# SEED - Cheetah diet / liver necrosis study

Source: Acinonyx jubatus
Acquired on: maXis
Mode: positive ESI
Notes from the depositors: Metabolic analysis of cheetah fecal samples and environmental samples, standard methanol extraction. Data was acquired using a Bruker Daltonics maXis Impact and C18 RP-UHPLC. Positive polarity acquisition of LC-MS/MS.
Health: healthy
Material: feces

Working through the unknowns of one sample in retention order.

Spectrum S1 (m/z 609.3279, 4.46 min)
180.1024 ... 100 [C10H14NO2+] / 303.1700 ... 49 [C17H23N2O3+] / 554.2464 ... 41 /
304.1745 ... 11 / 181.1056 ... 10 / 555.2458 ... 8 /
124.0762 ... 8 [C7H10NO+] / 484.2384 ... 6 / 445.2306 ... 4 /
182.0831 ... 4
-> Likely formula C33H44N4O7 ([M+H]+, ion C33H45N4O7+). Class: Tetrapyrroles and derivatives. Confidence 0.84.
Candidates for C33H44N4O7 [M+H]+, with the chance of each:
  CCC1=C(C)C(Cc2[nH]c(Cc3[nH]c(CC4NC(=O)C(C)=C4CCO)c(C)c3CCC(=O)O)c(CCC(=O)O)c2C)NC1=O: 0.30
  CC=C1C(=O)NC(Cc2[nH]c(Cc3[nH]c(=CC4NC(=O)C(C)C4CC)c(=CO)c3CCC(=O)O)c(CCC(=O)O)c2C)C1C: 0.04
  CCC1C(=O)NC(Cc2[nH]c(Cc3[nH]c(C=C4NC(=O)C(C)C4CC)c(C)c3CCC(=O)O)c(CCC(=O)O)c2C)C1=CO: 0.04
  other: 0.62

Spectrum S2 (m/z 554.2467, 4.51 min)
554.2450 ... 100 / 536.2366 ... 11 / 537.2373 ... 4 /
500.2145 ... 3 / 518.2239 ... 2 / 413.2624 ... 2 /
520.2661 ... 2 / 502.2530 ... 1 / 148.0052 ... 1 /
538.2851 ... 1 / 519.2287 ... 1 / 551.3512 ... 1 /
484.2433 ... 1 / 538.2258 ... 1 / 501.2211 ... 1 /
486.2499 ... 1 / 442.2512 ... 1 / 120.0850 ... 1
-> Precursor loses H2O to 536.2366, 3 H2O to 500.2145.

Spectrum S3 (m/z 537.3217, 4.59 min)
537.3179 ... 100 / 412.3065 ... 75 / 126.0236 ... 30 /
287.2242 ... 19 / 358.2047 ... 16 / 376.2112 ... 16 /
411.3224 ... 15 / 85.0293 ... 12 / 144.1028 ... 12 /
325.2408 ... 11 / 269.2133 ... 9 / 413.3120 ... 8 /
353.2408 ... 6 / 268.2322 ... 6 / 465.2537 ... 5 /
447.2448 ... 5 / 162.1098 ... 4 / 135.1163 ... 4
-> Small ions: 144.1028 C7H14NO2+, 85.0293 C4H5O2+.

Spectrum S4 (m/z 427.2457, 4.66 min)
427.2462 ... 100 [C24H36NaO5+ precursor] / 353.2467 ... 18 [C22H34NaO2+] / 371.2588 ... 10 /
355.2599 ... 6 [C22H36NaO2+] / 211.1496 ... 5 / 199.1475 ... 5 /
161.1337 ... 5 [C12H17+] / 373.2704 ... 5 / 145.0990 ... 4 /
372.2594 ... 4 / 185.1305 ... 4 / 209.1312 ... 4 /
354.2455 ... 4 / 247.1714 ... 3 / 205.1572 ... 3 [C12H22NaO+] /
407.7395 ... 3 / 293.1360 ... 3 [C14H22NaO5+] / 171.1168 ... 3 [C13H15+]
-> Tentative composition C24H36NaO5+. Confidence 0.84.

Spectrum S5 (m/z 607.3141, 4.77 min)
166.0863 ... 100 [C9H12NO2+] / 148.0762 ... 31 [C9H10NO+] / 291.1692 ... 23 /
273.1591 ... 17 [C16H21N2O2+] / 167.0897 ... 11 / 482.2266 ... 8 /
357.1468 ... 7 [C19H21N2O5+] / 274.1619 ... 5 / 292.1772 ... 5 [C13H26NO6+] /
180.1030 ... 4 [C10H14NO2+]
-> Likely formula C33H42N4O7 ([M+H]+, ion C33H43N4O7+). Class: Tetrapyrroles and derivatives. Confidence 0.72.

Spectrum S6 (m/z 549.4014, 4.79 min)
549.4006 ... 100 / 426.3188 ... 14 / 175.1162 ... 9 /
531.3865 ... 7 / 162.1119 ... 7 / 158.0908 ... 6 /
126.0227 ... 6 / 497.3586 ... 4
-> Tentative composition C30H53N4O5+. This scan alone may not settle the call.

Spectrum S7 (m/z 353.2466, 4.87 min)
143.0848 ... 100 / 235.1483 ... 99 [C18H19+] / 145.1013 ... 78 [C11H13+] /
297.1851 ... 75 [C20H25O2+] / 271.1693 ... 72 [C18H23O2+] / 157.1015 ... 66 [C12H13+] /
253.1590 ... 65 [C18H21O+] / 227.1431 ... 62 [C16H19O+] / 225.1639 ... 61 [C17H21+] /
183.1169 ... 60 [C14H15+] / 209.1316 ... 59 / 245.1527 ... 59 /
185.1330 ... 59 [C14H17+] / 317.2264 ... 54 [C24H29+] / 169.1021 ... 54 [C13H13+] /
171.1163 ... 49 [C13H15+] / 353.2478 ... 47 [C24H33O2+ precursor] / 335.2368 ... 43 [C24H31O+]
-> Composition C24H33O2+; not identified further. Class: Steroids and steroid derivatives. Possibly formed in the source. Confidence 1.00.

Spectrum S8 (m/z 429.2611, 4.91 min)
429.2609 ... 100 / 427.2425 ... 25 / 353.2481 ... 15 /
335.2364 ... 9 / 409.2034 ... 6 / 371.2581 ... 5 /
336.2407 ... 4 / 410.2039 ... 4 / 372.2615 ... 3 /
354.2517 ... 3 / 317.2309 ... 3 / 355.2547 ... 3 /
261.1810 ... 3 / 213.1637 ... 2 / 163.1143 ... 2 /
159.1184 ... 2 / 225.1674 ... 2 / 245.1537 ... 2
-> Composition C24H38NaO5+; not identified further.

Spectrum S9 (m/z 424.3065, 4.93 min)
353.2472 ... 100 [C24H33O2+] / 335.2383 ... 45 [C24H31O+] / 371.2596 ... 32 [C24H35O3+] /
245.1544 ... 22 / 354.2486 ... 20 / 307.2461 ... 19 /
227.1478 ... 18 / 369.2387 ... 17 / 271.1676 ... 17 /
317.2256 ... 16 / 351.2310 ... 15 / 213.1631 ... 13 /
223.1492 ... 13 [C17H19+] / 145.1005 ... 12 [C11H13+] / 336.2376 ... 12 /
253.1571 ... 11 / 209.1328 ... 11 [C16H17+] / 235.1497 ... 10
-> Tentatively 7-Ketodeoxycholic acid, CC(CCC(=O)O)C1CCC2C3C(=O)CC4CC(O)CCC4(C)C3CC(O)C12C (C24H38O5, [M+NH4]+). Class: Steroids and steroid derivatives. Confidence 0.63.
Candidates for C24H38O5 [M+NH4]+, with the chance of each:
  7-Ketodeoxycholic acid, CC(CCC(=O)O)C1CCC2C3C(=O)CC4CC(O)CCC4(C)C3CC(O)C12C: 0.63
  other: 0.37

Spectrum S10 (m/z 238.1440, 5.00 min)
178.1233 ... 100 [C11H16NO+] / 136.1120 ... 25 [C9H14N+] / 148.0768 ... 13 [C9H10NO+] /
238.1420 ... 8 [C13H20NO3+ precursor] / 179.1260 ... 6 / 121.0894 ... 6 /
137.0957 ... 6 [C9H13O+] / 109.0656 ... 6 [C7H9O+] / 119.0865 ... 5 [C9H11+] /
162.0939 ... 4
-> Likely formula C13H19NO3 ([M+H]+, ion C13H20NO3+). Confidence 0.85.

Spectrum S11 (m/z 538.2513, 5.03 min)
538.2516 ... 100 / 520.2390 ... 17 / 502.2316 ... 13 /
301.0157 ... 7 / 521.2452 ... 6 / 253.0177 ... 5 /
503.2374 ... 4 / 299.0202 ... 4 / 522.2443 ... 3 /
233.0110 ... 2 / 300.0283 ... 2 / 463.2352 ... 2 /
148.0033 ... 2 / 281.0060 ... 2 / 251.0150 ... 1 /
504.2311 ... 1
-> Tentative composition C30H34F2N3O4+. This scan alone may not settle the call.

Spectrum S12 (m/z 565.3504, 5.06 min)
565.3508 ... 100 [C27H53N2O8S+ precursor] / 440.3352 ... 55 / 126.0229 ... 28 [C2H8NO3S+] /
441.3427 ... 25 [C26H49O3S+] / 439.3552 ... 18 [C25H47N2O4+] / 404.2478 ... 11 [C20H38NO5S+] /
85.0308 ... 11 / 315.2513 ... 9 / 386.2407 ... 7 [C19H34N2O6+•] /
316.2617 ... 6 / 97.1012 ... 5 [C7H13+] / 135.1164 ... 5 [C10H15+] /
144.1022 ... 5 [C7H14NO2+] / 279.2342 ... 5 / 353.2718 ... 4
-> Likely formula C27H52N2O8S ([M+H]+, ion C27H53N2O8S+). Class: Fatty Acyls. Confidence 0.96.
Candidates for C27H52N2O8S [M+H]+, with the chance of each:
  C[N+](C)(C)CC(CC(=O)[O-])OC(=O)CCCCCCCCCCCCCCCCC(=O)NCCS(=O)(=O)O (in silico): 0.22
  other: 0.78

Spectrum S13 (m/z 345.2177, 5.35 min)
285.1975 ... 100 [C18H25N2O+] / 284.2024 ... 48 [C19H26NO+] / 146.0607 ... 39 [C9H8NO+] /
345.2161 ... 29 [C20H29N2O3+ precursor] / 147.0568 ... 25 / 184.0756 ... 23 [C12H10NO+] /
286.2001 ... 22 / 219.0766 ... 18 [C11H11N2O3+] / 161.0709 ... 17 [C9H9N2O+] /
172.0400 ... 14 [C10H6NO2+] / 201.0652 ... 14 / 206.0680 ... 14 /
216.0658 ... 11 [C12H10NO3+] / 170.0630 ... 10 / 160.0659 ... 9 /
187.0867 ... 9 [C11H11N2O+] / 185.0732 ... 9 / 186.0771 ... 8
-> Likely formula C20H28N2O3 ([M+H]+, ion C20H29N2O3+). Confidence 0.84.

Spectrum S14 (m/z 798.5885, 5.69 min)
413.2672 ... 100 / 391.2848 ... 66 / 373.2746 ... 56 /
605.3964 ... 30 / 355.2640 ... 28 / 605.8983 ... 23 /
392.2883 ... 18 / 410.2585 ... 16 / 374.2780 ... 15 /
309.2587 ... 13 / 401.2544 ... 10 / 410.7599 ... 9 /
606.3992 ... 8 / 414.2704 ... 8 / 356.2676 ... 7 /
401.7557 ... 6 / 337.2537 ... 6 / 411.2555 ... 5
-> Composition C48H80NO8+; not identified further. Another ion of the same compound would help confirm this.

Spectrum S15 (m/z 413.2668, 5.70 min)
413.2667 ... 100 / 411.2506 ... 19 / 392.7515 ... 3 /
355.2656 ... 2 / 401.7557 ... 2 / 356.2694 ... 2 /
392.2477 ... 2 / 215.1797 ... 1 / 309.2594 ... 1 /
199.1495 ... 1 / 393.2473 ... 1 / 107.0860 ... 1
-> Composition C24H38NaO4+; not identified further.
